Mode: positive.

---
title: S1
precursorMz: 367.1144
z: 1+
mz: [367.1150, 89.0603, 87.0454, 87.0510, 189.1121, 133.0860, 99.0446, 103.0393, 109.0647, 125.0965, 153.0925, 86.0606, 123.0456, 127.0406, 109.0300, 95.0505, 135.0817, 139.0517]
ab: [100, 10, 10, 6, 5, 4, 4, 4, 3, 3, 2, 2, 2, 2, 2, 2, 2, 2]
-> Small ions: 125.0965 C8H13O+, 103.0393 C4H7O3+, 99.0446 C5H7O2+, 89.0603 C4H9O2+, 86.0606 C4H8NO+. Retention 144 s.

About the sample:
Sample origin: Homo sapiens
Mass spectrometer: Q Exactive
Preparation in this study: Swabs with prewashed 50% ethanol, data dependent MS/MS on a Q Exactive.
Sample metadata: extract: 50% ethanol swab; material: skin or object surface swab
Project: MS Group 4 Person 4.1 through 4.4
